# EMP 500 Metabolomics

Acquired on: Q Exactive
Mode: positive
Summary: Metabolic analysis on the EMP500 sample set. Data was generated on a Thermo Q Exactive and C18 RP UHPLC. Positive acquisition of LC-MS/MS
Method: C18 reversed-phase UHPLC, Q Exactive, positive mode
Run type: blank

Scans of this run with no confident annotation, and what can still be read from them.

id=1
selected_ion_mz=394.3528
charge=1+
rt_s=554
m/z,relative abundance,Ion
394.3496,89,C21H48NO5+ precursor
349.2964,177,C19H41O5+ (C2H7N lost)
335.8943,42,
309.1255,46,
233.1375,41,
204.2453,44,
195.1231,835,C8H19O5+
177.1123,91,
133.0861,544,
89.0598,999,
85.1014,196,C6H13+
82.9452,59,
80.9482,422,
73.0286,691,C3H5O2+
71.0861,296,C5H11+
57.0703,319,C4H9+
END
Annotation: C21H48NO5+; most likely C21H44O5 as [M+NH4]+. No structure assigned. Likely class: Organooxygen compounds. (p = 0.84).
Structure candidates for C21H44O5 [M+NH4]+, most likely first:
2-[2-[2-(2-tridecoxyethoxy)ethoxy]ethoxy]ethanol, CCCCCCCCCCCCCOCCOCCOCCOCCO: 0.30
none of these: 0.70

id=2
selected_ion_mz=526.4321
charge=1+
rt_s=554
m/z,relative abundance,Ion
327.2015,269,C14H31O8+
310.7619,60,
290.1356,59,
264.1715,50,
195.0690,56,
177.1125,71,
133.0860,684,
89.0598,999,
85.1014,265,C6H13+
82.9449,72,
80.9479,348,
73.0652,56,C4H9O+
73.0288,277,C3H5O2+
71.0858,67,C5H11+
57.0704,47,C4H9+
END
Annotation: Tentatively CCCCCCCCCCCCCOCCOCCOCCOCCOCCOCCOCCO or a related isomer (C27H56O8, [M+NH4]+). Likely class: Organooxygen compounds. (p = 0.52).
Structure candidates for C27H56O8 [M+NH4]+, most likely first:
CCCCCCCCCCCCCOCCOCCOCCOCCOCCOCCOCCO: 0.40
CC(C)CCCCCCCCCCOCCOCCOCCOCCOCCOCCOCCO: 0.04
none of these: 0.56

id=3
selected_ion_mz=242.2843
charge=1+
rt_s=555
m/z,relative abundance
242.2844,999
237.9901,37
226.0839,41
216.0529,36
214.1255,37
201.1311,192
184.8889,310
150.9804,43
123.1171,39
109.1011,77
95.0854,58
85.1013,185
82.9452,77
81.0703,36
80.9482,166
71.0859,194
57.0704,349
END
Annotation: The ion is C16H36N+.

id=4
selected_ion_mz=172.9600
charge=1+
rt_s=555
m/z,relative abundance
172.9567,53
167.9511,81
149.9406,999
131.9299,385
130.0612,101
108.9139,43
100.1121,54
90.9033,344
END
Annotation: Likely inorganic or metal-containing ion. (p = 0.80)

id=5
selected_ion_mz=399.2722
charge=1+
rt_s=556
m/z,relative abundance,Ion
399.2719,999,C20H40NaO6+ precursor
366.4116,28,
173.8047,28,
147.0656,37,C6H11O4+
129.0551,59,C6H9O3+
111.0444,54,C6H7O2+
101.0601,52,C5H9O2+
92.9198,26,
85.1013,42,C6H13+
82.9449,35,
80.9482,155,
71.0860,136,C5H11+
57.0705,38,C4H9+
END
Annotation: C20H40NaO6+; most likely C20H40O6 as [M+Na]+. No structure assigned. Likely class: Carboxylic acids and derivatives. Another ion of the same compound would help confirm this. (p = 0.90)

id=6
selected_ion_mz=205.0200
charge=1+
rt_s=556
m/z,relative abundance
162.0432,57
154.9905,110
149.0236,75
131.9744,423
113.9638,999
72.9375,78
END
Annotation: Likely inorganic or metal-containing ion. (p = 0.80)

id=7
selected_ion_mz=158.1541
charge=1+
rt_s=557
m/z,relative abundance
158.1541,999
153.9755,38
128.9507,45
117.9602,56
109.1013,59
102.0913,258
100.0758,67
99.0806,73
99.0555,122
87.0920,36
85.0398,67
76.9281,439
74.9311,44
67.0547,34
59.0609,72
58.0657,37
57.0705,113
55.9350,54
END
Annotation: Tentative composition C9H20NO+.

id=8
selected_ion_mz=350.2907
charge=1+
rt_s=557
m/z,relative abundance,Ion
151.0968,671,C6H15O4+
149.0233,47,
138.9063,98,
133.0861,123,
89.0599,621,
85.1012,122,C6H13+
82.9450,119,
80.9480,999,
73.0287,656,C3H5O2+
71.0859,98,C5H11+
57.0705,259,C4H9+
END
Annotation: C18H40NO5+; most likely C18H36O5 as [M+NH4]+. No structure assigned. Likely class: Carboxylic acids and derivatives. (p = 0.83).
Structure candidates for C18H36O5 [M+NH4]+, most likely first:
CCCCCCCCCCCOCCOCCOCCOC=O (in silico): 0.19
none of these: 0.81
